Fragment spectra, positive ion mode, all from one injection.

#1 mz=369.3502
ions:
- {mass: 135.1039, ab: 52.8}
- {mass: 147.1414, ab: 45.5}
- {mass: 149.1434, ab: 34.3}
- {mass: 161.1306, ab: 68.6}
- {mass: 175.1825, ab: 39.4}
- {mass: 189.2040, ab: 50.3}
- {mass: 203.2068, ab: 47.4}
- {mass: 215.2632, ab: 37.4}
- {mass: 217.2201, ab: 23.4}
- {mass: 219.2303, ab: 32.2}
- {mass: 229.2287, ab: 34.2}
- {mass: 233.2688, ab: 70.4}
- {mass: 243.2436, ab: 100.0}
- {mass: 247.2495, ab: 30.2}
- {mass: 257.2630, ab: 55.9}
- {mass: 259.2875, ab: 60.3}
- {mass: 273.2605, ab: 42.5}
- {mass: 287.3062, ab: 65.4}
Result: Tentative composition C27H45+. A better scan would help confirm this. Much of the strong signal is not assigned to this ion. Eluted at 28.5 min.

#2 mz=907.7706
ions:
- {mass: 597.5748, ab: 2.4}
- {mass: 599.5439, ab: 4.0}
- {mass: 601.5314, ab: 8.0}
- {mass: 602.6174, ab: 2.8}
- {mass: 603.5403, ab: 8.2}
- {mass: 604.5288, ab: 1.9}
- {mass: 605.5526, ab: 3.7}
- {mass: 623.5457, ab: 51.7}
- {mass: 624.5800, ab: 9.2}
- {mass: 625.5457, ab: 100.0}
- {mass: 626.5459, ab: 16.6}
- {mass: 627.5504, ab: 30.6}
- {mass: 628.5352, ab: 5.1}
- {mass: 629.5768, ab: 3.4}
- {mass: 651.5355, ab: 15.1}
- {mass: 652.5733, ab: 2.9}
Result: The ion is C57H104NaO6+. A better scan would help confirm this. Eluted at 28.3 min.

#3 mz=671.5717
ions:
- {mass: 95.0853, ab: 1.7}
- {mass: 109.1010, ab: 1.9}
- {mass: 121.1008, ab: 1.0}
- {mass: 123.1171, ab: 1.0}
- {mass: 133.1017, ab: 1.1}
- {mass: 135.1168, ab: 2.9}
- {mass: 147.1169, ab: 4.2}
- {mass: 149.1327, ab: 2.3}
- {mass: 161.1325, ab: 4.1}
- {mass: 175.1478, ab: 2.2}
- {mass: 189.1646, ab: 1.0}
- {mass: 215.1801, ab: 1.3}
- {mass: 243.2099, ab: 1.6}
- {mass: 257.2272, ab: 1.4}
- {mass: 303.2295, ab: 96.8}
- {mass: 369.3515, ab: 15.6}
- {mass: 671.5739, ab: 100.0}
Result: Tentatively the lipid CE 18:2 (C45H76O2, [M+Na]+). Eluted at 28.5 min.
Peaks:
- m/z 147.1169 C11H15+
- m/z 161.1325 C12H17+
- m/z 303.2295 C18H32NaO2+
- m/z 369.3515 C27H45+
- m/z 671.5739 C45H76NaO2+ precursor

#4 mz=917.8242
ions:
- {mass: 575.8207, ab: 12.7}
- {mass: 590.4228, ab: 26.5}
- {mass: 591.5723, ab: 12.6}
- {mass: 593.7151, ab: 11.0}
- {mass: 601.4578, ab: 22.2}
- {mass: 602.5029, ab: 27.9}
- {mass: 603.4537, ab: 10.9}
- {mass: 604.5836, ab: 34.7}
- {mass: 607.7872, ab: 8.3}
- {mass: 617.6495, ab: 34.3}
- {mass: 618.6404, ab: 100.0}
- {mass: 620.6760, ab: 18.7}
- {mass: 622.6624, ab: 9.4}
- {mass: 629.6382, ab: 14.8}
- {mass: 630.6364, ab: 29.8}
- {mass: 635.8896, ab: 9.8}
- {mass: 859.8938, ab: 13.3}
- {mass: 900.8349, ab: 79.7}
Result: Tentative composition C57H109N2O6+. Another ion of the same compound would help confirm this. Eluted at 28.2 min.

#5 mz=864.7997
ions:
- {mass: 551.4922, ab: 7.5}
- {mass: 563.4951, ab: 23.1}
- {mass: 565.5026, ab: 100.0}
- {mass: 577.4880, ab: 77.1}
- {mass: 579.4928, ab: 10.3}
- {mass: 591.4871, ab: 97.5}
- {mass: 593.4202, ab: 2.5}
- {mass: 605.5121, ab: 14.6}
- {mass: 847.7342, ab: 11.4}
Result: The ion is C54H106NO6+. A better scan would help confirm this. Much of the strong signal is not assigned to this ion. Eluted at 28.4 min.

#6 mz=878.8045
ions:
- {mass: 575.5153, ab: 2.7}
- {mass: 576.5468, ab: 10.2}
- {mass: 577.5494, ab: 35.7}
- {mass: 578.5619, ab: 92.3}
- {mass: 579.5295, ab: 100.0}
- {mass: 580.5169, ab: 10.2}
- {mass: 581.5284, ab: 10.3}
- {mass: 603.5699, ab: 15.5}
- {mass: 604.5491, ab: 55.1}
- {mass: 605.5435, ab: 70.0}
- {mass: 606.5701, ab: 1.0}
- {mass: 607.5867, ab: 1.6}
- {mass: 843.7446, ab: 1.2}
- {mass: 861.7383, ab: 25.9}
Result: The ion is C55H106NO6+. The selected precursor is its M+2 isotope peak. Eluted at 28.2 min.

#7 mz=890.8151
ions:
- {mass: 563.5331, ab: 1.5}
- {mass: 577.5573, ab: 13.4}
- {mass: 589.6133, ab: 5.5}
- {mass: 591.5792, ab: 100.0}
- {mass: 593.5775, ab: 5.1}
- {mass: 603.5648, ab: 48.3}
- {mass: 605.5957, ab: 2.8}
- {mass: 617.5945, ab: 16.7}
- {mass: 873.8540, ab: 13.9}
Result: The ion is C56H108NO6+. A better scan would help confirm this. Eluted at 28.3 min.

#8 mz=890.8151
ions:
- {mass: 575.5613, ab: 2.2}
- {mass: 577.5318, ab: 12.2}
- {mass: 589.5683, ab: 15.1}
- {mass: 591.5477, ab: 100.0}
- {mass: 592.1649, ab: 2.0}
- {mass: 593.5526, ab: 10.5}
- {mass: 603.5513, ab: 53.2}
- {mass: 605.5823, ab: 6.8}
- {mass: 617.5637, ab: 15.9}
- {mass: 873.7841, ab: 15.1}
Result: The ion is C56H108NO6+. A better scan would help confirm this. Eluted at 28.4 min.

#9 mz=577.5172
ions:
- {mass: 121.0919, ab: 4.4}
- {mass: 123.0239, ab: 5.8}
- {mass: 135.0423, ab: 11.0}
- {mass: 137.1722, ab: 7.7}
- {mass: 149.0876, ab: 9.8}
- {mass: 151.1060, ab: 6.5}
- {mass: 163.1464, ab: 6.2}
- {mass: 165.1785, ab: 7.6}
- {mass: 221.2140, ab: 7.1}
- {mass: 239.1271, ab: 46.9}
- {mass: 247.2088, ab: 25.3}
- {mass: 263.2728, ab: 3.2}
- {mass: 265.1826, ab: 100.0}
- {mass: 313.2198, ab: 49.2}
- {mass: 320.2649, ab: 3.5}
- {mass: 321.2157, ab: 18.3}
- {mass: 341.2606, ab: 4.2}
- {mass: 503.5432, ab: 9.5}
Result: The ion is C37H69O4+. A better scan would help confirm this. Eluted at 28.3 min.

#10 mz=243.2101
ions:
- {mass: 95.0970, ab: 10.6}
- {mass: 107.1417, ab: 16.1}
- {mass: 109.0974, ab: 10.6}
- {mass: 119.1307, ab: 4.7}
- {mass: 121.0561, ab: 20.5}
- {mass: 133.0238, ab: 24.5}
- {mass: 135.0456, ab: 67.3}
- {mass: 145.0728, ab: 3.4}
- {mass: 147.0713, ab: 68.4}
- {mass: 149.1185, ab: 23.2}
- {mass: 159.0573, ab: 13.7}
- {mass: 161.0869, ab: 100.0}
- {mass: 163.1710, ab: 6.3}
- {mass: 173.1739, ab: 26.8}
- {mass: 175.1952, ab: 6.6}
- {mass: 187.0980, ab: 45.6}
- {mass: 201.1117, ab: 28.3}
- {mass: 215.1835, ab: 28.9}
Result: The ion is C18H27+. A better scan would help confirm this. Much of the strong signal is not assigned to this ion. Eluted at 28.5 min.

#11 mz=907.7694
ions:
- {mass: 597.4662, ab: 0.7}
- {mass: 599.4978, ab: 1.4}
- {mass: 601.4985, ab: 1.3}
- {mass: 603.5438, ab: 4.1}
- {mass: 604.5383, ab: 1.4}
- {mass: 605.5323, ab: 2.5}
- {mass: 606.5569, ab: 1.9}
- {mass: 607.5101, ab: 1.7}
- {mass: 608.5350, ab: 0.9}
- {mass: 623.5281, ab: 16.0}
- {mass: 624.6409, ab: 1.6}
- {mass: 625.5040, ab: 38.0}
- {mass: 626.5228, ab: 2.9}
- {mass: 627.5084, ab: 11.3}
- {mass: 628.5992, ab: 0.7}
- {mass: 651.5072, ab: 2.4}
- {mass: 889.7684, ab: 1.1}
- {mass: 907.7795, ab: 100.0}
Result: Tentative composition C57H104NaO6+. A better scan would help confirm this. Eluted at 28.2 min.

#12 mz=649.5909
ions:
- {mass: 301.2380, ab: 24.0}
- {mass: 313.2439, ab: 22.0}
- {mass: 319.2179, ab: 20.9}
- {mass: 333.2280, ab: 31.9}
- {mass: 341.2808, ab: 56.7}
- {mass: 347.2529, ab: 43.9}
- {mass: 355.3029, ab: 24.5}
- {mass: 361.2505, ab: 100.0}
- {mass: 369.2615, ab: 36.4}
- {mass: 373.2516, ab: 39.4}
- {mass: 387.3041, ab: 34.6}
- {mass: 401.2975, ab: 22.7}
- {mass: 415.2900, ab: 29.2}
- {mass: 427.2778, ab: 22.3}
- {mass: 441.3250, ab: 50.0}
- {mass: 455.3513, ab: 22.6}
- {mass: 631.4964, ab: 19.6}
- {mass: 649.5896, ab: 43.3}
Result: Tentative composition C45H77O2+. A better scan would help confirm this. Much of the strong signal is not assigned to this ion. Eluted at 28.5 min.

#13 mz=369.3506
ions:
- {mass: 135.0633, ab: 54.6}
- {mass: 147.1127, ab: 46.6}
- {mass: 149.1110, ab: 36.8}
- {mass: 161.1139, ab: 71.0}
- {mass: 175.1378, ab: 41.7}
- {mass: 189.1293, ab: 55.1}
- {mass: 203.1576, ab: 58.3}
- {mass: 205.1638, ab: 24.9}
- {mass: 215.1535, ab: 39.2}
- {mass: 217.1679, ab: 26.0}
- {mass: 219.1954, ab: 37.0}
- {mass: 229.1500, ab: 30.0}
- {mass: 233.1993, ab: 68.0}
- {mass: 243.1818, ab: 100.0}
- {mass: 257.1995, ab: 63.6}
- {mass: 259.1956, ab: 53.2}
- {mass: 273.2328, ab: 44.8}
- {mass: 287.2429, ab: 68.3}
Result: The ion is C27H45+. A better scan would help confirm this. Much of the strong signal is not assigned to this ion. Eluted at 28.3 min.

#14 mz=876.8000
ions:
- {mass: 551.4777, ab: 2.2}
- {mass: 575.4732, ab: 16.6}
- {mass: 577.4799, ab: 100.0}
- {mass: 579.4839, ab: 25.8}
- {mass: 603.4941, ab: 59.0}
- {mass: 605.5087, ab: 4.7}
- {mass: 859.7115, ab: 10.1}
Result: The ion is C55H106NO6+. Eluted at 28.3 min.

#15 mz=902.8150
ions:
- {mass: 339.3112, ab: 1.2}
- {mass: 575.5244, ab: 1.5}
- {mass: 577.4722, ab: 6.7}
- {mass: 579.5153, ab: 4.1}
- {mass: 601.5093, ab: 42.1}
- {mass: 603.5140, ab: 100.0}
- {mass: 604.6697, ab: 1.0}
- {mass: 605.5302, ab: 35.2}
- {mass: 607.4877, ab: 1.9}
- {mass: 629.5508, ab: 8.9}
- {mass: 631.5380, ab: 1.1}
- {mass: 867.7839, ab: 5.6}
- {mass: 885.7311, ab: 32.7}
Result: Tentative composition C57H108NO6+. Much of the strong signal is not assigned to this ion. Eluted at 28.3 min.

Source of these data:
MS platform: LTQ Velos ETD
This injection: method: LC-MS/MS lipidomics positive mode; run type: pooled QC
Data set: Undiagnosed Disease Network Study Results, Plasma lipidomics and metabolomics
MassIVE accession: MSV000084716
